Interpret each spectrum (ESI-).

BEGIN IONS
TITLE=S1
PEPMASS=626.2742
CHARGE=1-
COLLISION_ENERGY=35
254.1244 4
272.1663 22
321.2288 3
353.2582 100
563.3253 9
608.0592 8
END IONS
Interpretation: Tentative formulas, best first: C37H40NO8-, score 0.23. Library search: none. RT = 59.7 min

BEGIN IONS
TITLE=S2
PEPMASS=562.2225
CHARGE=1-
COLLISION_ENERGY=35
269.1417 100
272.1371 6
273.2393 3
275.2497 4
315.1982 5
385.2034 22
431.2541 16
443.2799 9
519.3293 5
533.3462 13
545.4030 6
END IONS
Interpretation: Tentative formulas, best first: C27H36N3O8S-, score 0.12. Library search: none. RT = 61.2 min

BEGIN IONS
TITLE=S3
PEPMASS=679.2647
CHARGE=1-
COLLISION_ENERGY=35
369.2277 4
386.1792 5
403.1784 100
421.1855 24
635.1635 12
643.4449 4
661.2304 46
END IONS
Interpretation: Tentative formulas, best first: C31H43N4O11S-, score 0.13. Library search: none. RT = 61.4 min

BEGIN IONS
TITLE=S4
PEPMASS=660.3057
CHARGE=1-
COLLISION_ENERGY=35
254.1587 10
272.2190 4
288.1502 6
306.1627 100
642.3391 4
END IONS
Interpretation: Tentative formulas, best first: C41H43FN3O2S-, score 0.36; C38H44F2N3O3S-, score 0.32. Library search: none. RT = 63.3 min

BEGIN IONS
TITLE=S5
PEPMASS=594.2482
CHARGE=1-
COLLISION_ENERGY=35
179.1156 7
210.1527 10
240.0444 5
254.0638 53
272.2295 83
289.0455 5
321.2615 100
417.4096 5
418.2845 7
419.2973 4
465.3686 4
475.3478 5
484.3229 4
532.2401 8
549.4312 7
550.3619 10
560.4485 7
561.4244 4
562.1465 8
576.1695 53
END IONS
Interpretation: Tentative formulas, best first: C28H40N3O9S-, score 0.10. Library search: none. RT = 63.8 min

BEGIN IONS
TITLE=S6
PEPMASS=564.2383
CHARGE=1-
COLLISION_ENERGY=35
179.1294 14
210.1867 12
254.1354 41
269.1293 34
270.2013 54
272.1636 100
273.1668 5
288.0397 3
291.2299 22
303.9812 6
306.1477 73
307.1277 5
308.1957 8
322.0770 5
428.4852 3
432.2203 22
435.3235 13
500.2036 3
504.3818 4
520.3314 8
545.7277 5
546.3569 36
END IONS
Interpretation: Tentative formulas, best first: C27H38N3O8S-, score 0.19. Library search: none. RT = 65.4 min

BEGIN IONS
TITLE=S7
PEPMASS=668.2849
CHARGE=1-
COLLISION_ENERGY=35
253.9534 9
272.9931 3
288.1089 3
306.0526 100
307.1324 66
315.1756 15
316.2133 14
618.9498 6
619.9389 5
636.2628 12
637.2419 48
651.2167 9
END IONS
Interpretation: Neutral losses: CH5N to 637.2419. Tentative formulas, best first: C31H46N3O11S-, score 0.11. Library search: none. RT = 65.9 min

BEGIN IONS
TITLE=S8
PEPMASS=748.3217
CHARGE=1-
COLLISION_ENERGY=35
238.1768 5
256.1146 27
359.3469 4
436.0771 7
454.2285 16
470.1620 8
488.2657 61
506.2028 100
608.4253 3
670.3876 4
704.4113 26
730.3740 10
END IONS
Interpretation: Tentative formulas, best first: C44H47FN3O5S-, score 0.18. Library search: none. RT = 66.0 min

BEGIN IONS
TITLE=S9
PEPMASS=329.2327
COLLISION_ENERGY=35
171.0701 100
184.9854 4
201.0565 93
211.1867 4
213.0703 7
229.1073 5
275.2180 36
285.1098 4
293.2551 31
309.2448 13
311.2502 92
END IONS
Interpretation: Tentative composition C18H33O5-. Some main peaks are unassigned, so the spectrum may be mixed. RT = 66.3 min

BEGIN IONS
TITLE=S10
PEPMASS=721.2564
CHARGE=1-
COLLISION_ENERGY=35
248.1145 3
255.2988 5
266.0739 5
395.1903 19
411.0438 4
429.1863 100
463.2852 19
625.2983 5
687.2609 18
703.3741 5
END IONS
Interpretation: Tentative formulas, best first: C25H46N4O18P-, score 0.30. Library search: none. RT = 67.9 min

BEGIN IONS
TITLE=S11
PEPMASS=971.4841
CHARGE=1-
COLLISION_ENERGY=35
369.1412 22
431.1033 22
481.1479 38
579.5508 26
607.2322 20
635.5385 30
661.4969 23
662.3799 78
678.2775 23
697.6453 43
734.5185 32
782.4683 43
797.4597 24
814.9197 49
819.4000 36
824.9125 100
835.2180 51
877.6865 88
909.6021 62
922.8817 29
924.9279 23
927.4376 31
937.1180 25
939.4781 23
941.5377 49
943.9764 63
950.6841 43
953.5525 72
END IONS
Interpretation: Tentative composition C48H75O20-. Some main peaks are unassigned, so the spectrum may be mixed. RT = 68.1 min

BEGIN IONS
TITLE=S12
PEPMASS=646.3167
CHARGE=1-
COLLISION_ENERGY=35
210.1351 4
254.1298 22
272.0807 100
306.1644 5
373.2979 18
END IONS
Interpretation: Tentative formulas, best first: C33H48N3O8S-, score 0.36. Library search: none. RT = 70.5 min

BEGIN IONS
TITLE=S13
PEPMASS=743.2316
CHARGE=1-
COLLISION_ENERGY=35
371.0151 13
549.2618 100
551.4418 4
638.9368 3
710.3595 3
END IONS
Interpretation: Tentative formulas, best first: C35H39N2O16-, score 0.21. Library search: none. RT = 70.8 min

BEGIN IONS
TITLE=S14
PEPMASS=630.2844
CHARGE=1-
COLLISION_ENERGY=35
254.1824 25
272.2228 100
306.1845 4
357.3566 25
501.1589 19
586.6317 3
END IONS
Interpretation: No confident formula. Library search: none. RT = 71.3 min

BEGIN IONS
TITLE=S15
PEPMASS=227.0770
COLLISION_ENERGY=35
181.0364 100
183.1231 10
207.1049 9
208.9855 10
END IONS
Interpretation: Tentative composition C7H15O8-. This ion alone may not settle the call. RT = 71.5 min

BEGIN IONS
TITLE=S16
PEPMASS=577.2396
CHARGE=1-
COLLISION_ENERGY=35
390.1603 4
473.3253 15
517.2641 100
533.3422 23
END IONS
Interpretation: Tentative formulas, best first: C24H43N4O6P2S-, score 0.15. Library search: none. RT = 71.7 min

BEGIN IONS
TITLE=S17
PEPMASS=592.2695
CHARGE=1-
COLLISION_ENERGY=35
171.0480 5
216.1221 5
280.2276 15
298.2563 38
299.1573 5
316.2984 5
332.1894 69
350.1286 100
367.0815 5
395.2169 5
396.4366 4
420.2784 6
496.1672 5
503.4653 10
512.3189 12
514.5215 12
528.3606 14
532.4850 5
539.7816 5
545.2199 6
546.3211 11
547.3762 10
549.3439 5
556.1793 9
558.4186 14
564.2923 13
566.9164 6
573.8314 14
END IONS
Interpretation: Tentative formulas, best first: C29H42N3O8S-, score 0.15. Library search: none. RT = 71.9 min

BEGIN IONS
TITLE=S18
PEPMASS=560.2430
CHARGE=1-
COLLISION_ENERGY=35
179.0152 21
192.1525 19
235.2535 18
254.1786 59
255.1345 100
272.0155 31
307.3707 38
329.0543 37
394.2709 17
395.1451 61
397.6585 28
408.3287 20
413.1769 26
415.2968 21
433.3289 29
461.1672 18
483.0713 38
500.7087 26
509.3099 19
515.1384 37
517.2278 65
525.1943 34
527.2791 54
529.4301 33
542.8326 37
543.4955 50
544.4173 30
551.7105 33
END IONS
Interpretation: Tentative formulas, best first: C28H38N3O7S-, score 0.08. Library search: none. RT = 71.9 min

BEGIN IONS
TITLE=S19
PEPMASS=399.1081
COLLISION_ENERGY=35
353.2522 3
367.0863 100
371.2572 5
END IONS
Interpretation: Tentative composition C21H19O8-. Some main peaks are unassigned, so the spectrum may be mixed. RT = 73.5 min

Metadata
Listed for the study as a whole: Petroselinum crispum, blank sample
Acquired on: LTQ-FT (Thermo Fisher Scientific)
Sample: treatment: cultivation shelf grown; tissue: root; organism: Petroselinum crispum
Project: LC-MS analysis of parsley
Repository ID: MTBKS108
